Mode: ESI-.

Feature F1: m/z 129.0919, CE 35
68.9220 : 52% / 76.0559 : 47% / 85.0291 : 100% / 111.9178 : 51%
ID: Tentative composition C7H13O2-. Some main peaks are unassigned, so the spectrum may be mixed. The spectrum may be mixed. It comes off at 1.3 min.

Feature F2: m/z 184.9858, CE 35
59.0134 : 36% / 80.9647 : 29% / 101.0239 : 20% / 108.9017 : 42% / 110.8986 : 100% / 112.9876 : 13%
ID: Reads as inorganic or metal-containing ion. The spectrum may be mixed. It comes off at 2.3 min.

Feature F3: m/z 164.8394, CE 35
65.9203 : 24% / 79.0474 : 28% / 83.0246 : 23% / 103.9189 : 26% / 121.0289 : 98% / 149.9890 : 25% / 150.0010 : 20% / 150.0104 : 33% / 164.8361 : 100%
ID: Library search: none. No confident formula. The spectrum may be mixed. It comes off at 2.3 min.

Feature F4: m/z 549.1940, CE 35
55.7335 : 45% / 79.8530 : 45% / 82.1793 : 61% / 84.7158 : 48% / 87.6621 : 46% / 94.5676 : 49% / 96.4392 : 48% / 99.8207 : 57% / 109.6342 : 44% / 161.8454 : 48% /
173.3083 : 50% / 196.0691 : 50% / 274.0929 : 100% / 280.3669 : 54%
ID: The ion is C22H33N2O14-. This ion alone may not settle the call. Some main peaks are unassigned, so the spectrum may be mixed. It comes off at 2.9 min.

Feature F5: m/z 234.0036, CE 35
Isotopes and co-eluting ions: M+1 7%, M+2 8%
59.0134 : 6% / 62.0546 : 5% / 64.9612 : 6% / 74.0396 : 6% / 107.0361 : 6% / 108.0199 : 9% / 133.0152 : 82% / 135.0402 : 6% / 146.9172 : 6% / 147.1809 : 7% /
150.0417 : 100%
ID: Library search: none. No confident formula. It comes off at 3.9 min.

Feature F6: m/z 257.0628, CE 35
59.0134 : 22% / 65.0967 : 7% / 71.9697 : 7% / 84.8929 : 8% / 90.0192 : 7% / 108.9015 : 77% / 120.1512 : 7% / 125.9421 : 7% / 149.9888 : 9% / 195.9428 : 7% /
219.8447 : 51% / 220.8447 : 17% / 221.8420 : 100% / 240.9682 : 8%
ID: Reads as inorganic or metal-containing ion. The spectrum may be mixed. It comes off at 5.3 min.

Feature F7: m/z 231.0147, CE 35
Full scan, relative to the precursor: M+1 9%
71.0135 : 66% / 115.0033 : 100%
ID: The ion is C8H7O8-. Likely class: Carboxylic acids and derivatives. It comes off at 5.5 min.
Peak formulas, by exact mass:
115.0033 = C4H3O4- (loss of C4H4O4)
71.0135 = C3H3O2- (loss of C5H4O6)

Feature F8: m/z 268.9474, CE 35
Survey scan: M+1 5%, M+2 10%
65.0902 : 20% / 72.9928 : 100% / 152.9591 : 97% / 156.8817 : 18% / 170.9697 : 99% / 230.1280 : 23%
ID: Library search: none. No confident formula. Mass differences fit H3PO4 to 170.9697. It comes off at 5.8 min.

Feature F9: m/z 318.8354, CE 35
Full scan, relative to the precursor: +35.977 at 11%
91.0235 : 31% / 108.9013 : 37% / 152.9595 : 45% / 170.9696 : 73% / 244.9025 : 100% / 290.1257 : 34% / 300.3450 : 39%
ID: Reads as inorganic or metal-containing ion. It comes off at 5.8 min.

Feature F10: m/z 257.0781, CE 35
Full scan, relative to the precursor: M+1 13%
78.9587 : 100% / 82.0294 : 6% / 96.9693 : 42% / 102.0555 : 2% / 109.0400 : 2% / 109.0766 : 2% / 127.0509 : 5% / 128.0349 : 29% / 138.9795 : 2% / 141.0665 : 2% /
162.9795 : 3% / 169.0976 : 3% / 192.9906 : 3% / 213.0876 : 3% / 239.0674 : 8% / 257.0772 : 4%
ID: The ion is C10H13N2O6-. A better scan would help confirm this. Some main peaks are unassigned, so the spectrum may be mixed. It comes off at 6.0 min.

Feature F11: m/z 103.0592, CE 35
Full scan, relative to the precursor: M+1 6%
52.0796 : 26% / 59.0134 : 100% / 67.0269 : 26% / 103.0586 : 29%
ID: C4H8NO2-; most likely C4H9NO2 as [M-H]-. No structure assigned. What was isolated is the M+1 isotope of that ion. It comes off at 6.1 min.

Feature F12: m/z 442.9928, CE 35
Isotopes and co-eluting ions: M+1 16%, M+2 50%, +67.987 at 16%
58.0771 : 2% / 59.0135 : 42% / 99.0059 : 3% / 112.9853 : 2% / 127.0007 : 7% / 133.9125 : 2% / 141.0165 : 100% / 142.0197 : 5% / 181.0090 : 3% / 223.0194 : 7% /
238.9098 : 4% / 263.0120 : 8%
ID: Reads as salt cluster ion (C10H16O11Na4K-). It comes off at 7.3 min.

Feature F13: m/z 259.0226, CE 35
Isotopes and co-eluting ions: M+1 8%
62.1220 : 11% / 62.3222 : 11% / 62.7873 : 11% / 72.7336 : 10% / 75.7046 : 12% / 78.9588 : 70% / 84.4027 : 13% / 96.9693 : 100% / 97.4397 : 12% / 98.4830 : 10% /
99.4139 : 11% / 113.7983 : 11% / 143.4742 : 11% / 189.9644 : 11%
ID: C6H12O9P-; most likely C6H13O9P as [M-H]-. No structure assigned. It comes off at 8.3 min.
Chance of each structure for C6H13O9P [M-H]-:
Glucose 6-phosphate, O=P(O)(O)OCC1OC(O)C(O)C(O)C1O: 14%
none of these: 86%
Peak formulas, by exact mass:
96.9693 = H2O4P- (loss of C6H10O5)
78.9588 = O3P- (loss of C6H12O6)

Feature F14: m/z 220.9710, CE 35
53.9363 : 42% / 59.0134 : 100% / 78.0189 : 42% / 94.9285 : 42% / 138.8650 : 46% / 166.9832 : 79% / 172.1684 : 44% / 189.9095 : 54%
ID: Reads as inorganic or metal-containing ion. It comes off at 15.9 min.

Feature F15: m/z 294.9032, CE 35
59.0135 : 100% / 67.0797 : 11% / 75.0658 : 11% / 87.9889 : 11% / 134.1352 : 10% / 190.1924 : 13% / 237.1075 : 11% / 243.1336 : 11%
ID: Reads as salt cluster ion (C4H6O8ClK2-). A better scan would help confirm this. It comes off at 20.3 min.

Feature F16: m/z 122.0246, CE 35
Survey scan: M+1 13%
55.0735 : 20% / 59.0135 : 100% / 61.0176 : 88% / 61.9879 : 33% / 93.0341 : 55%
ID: Tentative composition C6H4NO2-. This spectrum alone may not be enough to confirm it. It comes off at 22.2 min.

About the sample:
Source: Vibrio cholerae
MS platform: Thermo Fusion Orbitrap
Run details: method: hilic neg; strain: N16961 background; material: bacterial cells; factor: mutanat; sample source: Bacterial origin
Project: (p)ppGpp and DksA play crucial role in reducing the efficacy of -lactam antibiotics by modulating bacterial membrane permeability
